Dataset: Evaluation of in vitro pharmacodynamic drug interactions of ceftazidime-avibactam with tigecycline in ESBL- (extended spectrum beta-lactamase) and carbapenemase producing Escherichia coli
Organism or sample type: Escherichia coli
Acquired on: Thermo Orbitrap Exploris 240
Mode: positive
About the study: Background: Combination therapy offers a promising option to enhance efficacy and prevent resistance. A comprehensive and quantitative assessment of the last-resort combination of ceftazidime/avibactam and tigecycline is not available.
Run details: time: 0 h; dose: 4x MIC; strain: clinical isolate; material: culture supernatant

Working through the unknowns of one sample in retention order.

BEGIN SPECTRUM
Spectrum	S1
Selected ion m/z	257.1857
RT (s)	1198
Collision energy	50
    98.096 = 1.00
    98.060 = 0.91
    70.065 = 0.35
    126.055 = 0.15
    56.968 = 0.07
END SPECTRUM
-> Ion formula probably C13H25N2O3+. The spectrum may be mixed.

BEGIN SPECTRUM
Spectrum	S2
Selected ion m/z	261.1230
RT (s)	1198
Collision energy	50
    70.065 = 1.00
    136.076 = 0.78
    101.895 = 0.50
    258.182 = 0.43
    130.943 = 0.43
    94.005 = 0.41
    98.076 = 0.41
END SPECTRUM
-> [M+H]+ of C14H16N2O3; a weak lead is cyclo(tyrosyl-prolyl), O=C1NC(Cc2ccc(O)cc2)C(=O)N2CCCC12 or something close to it.
Possible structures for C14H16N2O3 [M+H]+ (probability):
  cyclo(tyrosyl-prolyl), O=C1NC(Cc2ccc(O)cc2)C(=O)N2CCCC12: 0.53
  not listed: 0.47

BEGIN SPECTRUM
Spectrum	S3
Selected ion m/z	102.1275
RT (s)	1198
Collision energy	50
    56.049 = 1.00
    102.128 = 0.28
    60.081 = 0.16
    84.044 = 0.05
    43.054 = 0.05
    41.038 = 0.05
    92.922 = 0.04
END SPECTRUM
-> C6H16N+; most likely C6H15N as [M+H]+. No structure assigned. The spectrum may be mixed.

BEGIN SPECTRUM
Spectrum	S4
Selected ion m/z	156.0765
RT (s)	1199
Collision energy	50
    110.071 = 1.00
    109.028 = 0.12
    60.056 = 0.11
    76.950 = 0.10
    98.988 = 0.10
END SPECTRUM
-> Neutral losses: CH2O2 to 110.071. C6H10N3O2+; most likely C6H9N3O2 as [M+H]+. No structure assigned.
Possible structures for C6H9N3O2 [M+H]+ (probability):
  histidine, NC(Cc1c[nH]cn1)C(=O)O: 0.37
  not listed: 0.63

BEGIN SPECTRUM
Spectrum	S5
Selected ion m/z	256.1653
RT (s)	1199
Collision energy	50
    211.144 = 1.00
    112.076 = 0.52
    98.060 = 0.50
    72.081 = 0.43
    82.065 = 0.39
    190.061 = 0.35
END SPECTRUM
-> Neutral losses: CH3NO to 211.144. Ion formula probably C12H22N3O3+.
Possible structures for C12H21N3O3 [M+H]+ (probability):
  CC(C)C(NC(=O)C1CCCCC(=O)N1)C(N)=O (in silico): 0.13
  not listed: 0.87

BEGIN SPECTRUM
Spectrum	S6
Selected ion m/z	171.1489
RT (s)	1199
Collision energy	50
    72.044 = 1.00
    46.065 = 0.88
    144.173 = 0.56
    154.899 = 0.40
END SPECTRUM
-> C9H19N2O+; most likely C9H18N2O as [M+H]+. No structure assigned. The spectrum may be mixed.

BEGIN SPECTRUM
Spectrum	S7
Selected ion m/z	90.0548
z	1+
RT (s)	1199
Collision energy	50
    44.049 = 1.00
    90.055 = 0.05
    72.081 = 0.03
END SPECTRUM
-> Neutral losses: CH2O2 to 44.049. C3H8NO2+; most likely C3H7NO2 as [M+H]+. No structure assigned.
Possible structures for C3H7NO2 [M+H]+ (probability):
  Alanine, CC(N)C(=O)O: 0.34
  Sarcosine, CNCC(=O)O: 0.04
  beta-Alanine, NCCC(=O)O: 0.04
  not listed: 0.58

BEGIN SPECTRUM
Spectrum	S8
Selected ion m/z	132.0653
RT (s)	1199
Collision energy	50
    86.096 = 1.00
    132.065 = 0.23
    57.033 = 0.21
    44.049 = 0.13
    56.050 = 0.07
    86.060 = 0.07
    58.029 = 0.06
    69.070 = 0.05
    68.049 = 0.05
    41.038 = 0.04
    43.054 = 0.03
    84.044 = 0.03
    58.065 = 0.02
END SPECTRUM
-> Ion formula C5H10NO3+; adduct and structure open. Much of the strong signal is not assigned to this ion. The spectrum may be mixed.

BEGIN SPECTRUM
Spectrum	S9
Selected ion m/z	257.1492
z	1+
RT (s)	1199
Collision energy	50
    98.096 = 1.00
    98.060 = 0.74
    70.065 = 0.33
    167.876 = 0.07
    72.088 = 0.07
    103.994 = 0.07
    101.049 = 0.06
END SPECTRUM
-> C12H21N2O4+; most likely C12H20N2O4 as [M+H]+. No structure assigned.
Possible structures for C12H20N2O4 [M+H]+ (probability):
  CCC(C)C(NC(=O)CN1CCCC1=O)C(=O)O: 0.10
  CC(C)CC(NC(=O)C1CCCN1C=O)C(=O)O (in silico): 0.06
  CCC(C)C(NC(=O)C1CCCN1C=O)C(=O)O (in silico): 0.05
  CC(C)CC(NC(=O)CN1CCCC1=O)C(=O)O: 0.03
  not listed: 0.76

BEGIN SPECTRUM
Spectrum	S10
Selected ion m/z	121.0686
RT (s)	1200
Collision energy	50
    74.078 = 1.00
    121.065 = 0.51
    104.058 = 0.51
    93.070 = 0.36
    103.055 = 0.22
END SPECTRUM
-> Ion formula C4H10NO3+; adduct and structure open. What was isolated is the M+1 isotope of that ion. The spectrum may be mixed.

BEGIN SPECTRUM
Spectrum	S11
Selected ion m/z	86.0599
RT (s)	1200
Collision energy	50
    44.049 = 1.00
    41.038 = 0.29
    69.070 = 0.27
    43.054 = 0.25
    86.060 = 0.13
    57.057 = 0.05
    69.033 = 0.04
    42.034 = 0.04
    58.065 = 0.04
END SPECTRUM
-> Neutral losses: C2H2O to 44.049. C4H8NO+; most likely C4H7NO as [M+H]+. No structure assigned. The spectrum may be mixed.
Possible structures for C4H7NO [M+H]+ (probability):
  pyrrolidin-3-one, O=C1CCNC1: 0.10
  2-methylazetidin-3-one, CC1NCC1=O: 0.03
  not listed: 0.87

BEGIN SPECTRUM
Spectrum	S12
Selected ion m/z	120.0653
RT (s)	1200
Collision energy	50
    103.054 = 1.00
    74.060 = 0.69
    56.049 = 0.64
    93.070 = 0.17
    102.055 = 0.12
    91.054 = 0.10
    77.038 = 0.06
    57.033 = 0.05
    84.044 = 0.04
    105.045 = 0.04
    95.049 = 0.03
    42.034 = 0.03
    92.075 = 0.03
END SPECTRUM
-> Neutral losses: H2O to 102.055, CH2O2 to 74.060, CH2O2 + H2O to 56.049. Ion formula C4H10NO3+; adduct and structure open.
